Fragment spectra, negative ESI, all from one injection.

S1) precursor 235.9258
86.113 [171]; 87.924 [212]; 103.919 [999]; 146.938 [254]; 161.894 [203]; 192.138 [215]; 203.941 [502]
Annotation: Likely inorganic or metal-containing ion. Retention time: 20.0 min. Energy setting: 25.

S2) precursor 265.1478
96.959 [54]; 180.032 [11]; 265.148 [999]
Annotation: Tentative composition C12H25O4S-. A better scan would help confirm this. Retention time: 20.0 min. Energy setting: 25.

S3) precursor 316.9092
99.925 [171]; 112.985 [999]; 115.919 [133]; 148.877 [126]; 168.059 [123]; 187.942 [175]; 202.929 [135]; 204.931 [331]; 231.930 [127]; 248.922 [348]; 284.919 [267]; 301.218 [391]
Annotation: Likely inorganic or metal-containing ion. The spectrum may be mixed. Retention time: 20.1 min. Energy setting: 25.

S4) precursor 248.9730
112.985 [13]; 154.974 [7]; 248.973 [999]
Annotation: Likely inorganic or metal-containing ion. A better scan would help confirm this. Retention time: 20.1 min. Energy setting: 25.

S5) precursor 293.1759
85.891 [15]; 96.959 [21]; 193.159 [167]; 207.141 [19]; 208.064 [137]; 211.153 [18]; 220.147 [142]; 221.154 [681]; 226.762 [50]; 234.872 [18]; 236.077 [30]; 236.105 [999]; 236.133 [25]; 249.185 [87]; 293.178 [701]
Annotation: Tentative formulas, best first: C17H25O4-, score 0.93. If C17H25O4-: assigned ions: 249.185 C16H25O2-, 221.154 C14H21O2-, 193.159 C13H21O-. Retention time: 20.0 min. Energy setting: 25.

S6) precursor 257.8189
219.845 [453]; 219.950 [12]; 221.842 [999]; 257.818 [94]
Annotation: Likely inorganic or metal-containing ion. A better scan would help confirm this. Retention time: 20.1 min. Energy setting: 25.

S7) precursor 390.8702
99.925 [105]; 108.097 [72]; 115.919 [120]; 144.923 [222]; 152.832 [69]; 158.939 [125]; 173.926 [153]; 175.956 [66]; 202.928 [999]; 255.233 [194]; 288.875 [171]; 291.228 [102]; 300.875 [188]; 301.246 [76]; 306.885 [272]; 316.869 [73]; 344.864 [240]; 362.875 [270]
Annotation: Likely inorganic or metal-containing ion. Retention time: 20.0 min. Energy setting: 25.

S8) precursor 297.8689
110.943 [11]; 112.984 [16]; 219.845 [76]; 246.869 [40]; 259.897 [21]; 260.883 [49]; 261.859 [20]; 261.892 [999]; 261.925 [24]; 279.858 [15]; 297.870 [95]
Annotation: Likely inorganic or metal-containing ion. Retention time: 20.1 min. Energy setting: 25.

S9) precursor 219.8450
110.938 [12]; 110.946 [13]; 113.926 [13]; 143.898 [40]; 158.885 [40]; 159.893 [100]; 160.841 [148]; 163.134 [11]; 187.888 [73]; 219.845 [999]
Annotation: Likely inorganic or metal-containing ion. Retention time: 20.0 min. Energy setting: 25.

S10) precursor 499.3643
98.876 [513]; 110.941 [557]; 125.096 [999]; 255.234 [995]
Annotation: Ion formula C28H51O7-; adduct and structure open. A better scan would help confirm this. Retention time: 20.0 min. Energy setting: 25.

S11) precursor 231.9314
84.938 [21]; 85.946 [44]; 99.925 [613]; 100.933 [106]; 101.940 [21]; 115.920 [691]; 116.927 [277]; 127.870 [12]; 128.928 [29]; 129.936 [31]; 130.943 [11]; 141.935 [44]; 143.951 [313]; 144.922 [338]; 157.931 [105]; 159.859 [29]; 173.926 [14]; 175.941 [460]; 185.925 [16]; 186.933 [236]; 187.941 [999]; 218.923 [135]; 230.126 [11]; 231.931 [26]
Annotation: Likely inorganic or metal-containing ion. Retention time: 20.0 min. Energy setting: 25.

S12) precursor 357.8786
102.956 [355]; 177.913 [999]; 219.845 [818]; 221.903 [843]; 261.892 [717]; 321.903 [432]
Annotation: Likely inorganic or metal-containing ion. Retention time: 20.0 min. Energy setting: 25.

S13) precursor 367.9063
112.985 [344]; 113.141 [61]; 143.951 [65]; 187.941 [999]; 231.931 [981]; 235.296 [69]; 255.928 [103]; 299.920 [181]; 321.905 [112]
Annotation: Likely inorganic or metal-containing ion. Retention time: 20.0 min. Energy setting: 25.

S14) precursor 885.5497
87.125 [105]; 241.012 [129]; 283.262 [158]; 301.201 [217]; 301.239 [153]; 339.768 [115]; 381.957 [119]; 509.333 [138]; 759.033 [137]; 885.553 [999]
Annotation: Tentative composition C47H82O13P-. Retention time: 20.1 min. Energy setting: 25.

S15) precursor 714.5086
89.929 [179]; 144.897 [160]; 230.292 [187]; 255.232 [228] C16H31O2-; 271.751 [182]; 279.233 [999] C18H31O2-; 354.708 [188]; 714.509 [298] precursor
Annotation: Likely the lipid PE 34:2 (C39H74NO8P, [M-H]-). Retention time: 20.1 min. Energy setting: 25.

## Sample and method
Species: Mus musculus
Mass spectrometer: Thermo Q Exactive Plus Orbitrap
Run details: material: liver; genotype: wild type; method: negative mode, reversed phase C18; treatment: 24 h fasting then N-acetylcysteine; time: 3 h NAC; chromatography: Reversed phase; ACQUITY UPLC CSH C18 (100 x 2.1mm,1.7um)
Data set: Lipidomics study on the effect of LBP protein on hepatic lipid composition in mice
